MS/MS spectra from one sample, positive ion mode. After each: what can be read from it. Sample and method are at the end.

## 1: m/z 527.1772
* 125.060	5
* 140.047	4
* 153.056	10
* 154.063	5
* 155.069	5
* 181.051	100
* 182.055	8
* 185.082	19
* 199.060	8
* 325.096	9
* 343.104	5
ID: [M+H]+ of C24H30O13; a weak lead is COc1cc(C(=O)OCC2OC(Oc3cc(OC)c(OC)c(OC)c3)C(O)C(O)C2O)cc(OC)c1O or something close to it. Class: Tannins. Confidence 0.53. RT = 3.0 min.
Peak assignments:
125.060 C7H9O2+
153.056 C8H9O3+
181.051 C9H9O4+
185.082 C9H13O4+
199.060 C9H11O5+
325.096 C15H17O8+
343.104 C15H19O9+
Chance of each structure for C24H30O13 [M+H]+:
COc1cc(C(=O)OCC2OC(Oc3cc(OC)c(OC)c(OC)c3)C(O)C(O)C2O)cc(OC)c1O, p=12%
COc1cc(OC)c(OC2OC(COC(=O)c3cc(OC)c(O)c(OC)c3)C(O)C(O)C2O)c(OC)c1 (in silico), p=4%
not listed, p=84%

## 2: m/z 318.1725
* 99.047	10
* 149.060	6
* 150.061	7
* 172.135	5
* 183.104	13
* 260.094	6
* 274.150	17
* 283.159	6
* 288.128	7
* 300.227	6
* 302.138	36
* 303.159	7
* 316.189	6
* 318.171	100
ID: Best ion formula, uncertain: C18H24NO4+. This scan alone may not settle the call. RT = 3.0 min

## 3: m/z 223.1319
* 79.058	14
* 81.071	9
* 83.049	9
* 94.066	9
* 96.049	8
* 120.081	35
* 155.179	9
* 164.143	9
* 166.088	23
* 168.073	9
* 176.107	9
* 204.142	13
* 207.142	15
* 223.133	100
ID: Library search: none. No formula scored well. Fragments with one fitting formula: 166.088 C9H12NO2+, 81.071 C6H9+. RT = 3.0 min

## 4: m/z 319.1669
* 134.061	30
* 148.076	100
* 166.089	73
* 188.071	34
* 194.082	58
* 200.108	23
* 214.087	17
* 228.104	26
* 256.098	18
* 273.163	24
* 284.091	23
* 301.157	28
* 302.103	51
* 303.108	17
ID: C17H23N2O4+; most likely C17H22N2O4 as [M+H]+. No structure assigned. Confidence 0.79. RT = 3.0 min.
Peak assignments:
134.061 C8H8NO+
148.076 C9H10NO+
188.071 C11H10NO2+
194.082 C10H12NO3+
200.108 C13H14NO+
214.087 C13H12NO2+
228.104 C14H14NO2+ loss of C3H9NO2
256.098 C15H14NO3+ loss of C2H9NO
273.163 C16H21N2O2+ loss of CH2O2
301.157 C17H21N2O3+ loss of H2O

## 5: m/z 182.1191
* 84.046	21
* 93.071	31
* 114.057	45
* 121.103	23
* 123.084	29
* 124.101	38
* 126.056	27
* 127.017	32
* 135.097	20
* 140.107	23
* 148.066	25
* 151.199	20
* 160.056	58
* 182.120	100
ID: C10H16NO2+; most likely C10H15NO2 as [M+H]+. No structure assigned. RT = 3.1 min

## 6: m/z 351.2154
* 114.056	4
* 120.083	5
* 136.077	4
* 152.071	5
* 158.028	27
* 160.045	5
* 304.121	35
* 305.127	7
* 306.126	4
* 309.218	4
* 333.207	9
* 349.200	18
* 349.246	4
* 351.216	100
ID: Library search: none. No formula scored well. Fragments with one fitting formula: 120.083 C8H10N+, 114.056 C5H8NO2+. RT = 3.1 min

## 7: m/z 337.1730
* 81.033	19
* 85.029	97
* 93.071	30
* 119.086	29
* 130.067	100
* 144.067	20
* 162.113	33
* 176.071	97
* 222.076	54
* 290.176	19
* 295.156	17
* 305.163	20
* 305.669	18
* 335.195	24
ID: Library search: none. No formula scored well. Fragments with one fitting formula: 144.067 C6H10NO3+, 119.086 C9H11+, 93.071 C7H9+, 85.029 C4H5O2+. RT = 3.2 min

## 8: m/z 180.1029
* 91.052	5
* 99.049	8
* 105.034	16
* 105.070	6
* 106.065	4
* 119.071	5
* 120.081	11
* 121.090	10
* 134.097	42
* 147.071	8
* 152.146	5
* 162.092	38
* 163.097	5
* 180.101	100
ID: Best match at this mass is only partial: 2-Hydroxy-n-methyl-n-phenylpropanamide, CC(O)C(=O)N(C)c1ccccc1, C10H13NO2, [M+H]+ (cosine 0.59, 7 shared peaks). Ranked ion formulas (unconfirmed): C10H14NO2+ (53% of fragment height). Top candidate: [M+H]+ of C10H13NO2. If C10H14NO2+: fragments: 162.092 C10H12NO+, 134.097 C9H12N+, 120.081 C8H10N+, 106.065 C7H8N+, 105.070 C8H9+, 105.034 C7H5O+. Losses from the precursor: H2O to 162.092, CH2O2 to 134.097, C2H4O2 to 120.081, C2H5NO2 to 105.070. RT = 3.2 min

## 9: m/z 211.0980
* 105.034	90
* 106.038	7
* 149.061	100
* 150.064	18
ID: [M+H]+ of C11H14O4, probably 2-(2-Hydroxyethoxy)ethyl benzoate, O=C(OCCOCCO)c1ccccc1. Class: Benzene and substituted derivatives. Confidence 0.75. RT = 3.2 min.
Peak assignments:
105.034 C7H5O+ benzoyl
149.061 C9H9O2+ (piece *CCOC(=O)c1ccccc1)
Chance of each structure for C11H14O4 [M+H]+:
2-(2-Hydroxyethoxy)ethyl benzoate, O=C(OCCOCCO)c1ccccc1, p=75%
not listed, p=25%

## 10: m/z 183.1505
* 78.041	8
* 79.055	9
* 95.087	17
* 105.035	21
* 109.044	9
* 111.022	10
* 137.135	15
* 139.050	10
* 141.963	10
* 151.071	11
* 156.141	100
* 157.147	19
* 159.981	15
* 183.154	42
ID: Best ion formula, uncertain: C10H19N2O+. Some main peaks are unassigned, so the spectrum may be mixed. RT = 3.2 min

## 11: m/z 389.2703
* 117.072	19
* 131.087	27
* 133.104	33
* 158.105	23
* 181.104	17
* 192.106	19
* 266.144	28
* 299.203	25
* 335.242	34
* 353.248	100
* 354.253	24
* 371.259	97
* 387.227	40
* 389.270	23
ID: Composition C24H37O4+; not identified further. RT = 3.2 min

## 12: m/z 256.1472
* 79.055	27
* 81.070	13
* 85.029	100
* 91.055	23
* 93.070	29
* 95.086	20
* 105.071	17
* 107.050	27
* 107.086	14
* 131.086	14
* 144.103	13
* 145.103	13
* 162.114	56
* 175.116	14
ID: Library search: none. No formula scored well. Fragments with one fitting formula: 145.103 C11H13+, 107.086 C8H11+, 105.071 C8H9+, 95.086 C7H11+, 93.070 C7H9+, 91.055 C7H7+, 81.070 C6H9+, 79.055 C6H7+. RT = 3.2 min

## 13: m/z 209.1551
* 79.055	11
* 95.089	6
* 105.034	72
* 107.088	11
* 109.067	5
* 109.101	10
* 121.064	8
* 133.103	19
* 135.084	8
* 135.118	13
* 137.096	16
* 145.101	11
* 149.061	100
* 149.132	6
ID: C13H21O2+; most likely C13H20O2 as [M+H]+. No structure assigned. Confidence 0.81. RT = 3.3 min.
Peak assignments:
79.055 C6H7+
105.034 C7H5O+
109.101 C8H13+
133.103 C10H13+ loss of C3H8O2
135.118 C10H15+ loss of C3H6O2
137.096 C9H13O+ loss of C4H8O
145.101 C11H13+ loss of C2H8O2
Chance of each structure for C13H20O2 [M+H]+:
CC(=O)C=CC12OC1(C)CCCC2(C)C, p=12%
CC1=CC(=O)CC(C)(C)C1C=CC(C)O, p=6%
not listed, p=82%

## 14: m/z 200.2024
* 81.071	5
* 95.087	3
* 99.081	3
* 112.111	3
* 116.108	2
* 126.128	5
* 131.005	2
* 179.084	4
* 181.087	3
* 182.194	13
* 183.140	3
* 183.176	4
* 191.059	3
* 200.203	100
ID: C12H26NO+; most likely C12H25NO as [M+H]+. No structure assigned. RT = 3.3 min

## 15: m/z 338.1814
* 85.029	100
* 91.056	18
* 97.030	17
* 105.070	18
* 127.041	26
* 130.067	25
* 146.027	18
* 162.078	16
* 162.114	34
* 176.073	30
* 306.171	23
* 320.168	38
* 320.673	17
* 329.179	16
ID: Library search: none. Ranked ion formulas (unconfirmed): C18H28NO3S+ (65% of fragment height). Fragments with one fitting formula: 130.067 C9H8N+, 105.070 C8H9+, 97.030 C5H5O2+, 91.056 C7H7+, 85.029 C4H5O2+. RT = 3.3 min

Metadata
Sample origin: Homo sapiens
MS platform: maXis
Preparation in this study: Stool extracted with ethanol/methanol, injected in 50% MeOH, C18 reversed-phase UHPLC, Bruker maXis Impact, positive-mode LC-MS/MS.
Sample: material: stool; recent antibiotic use: <1 week; extract: ethanol extraction; clinical group: rotavirus vaccine non-responder
Dataset: CMI - UVA Fecal Metabolomics 10.11.2018
Keywords: CMI, GNPS, Fecal, Metabolomics
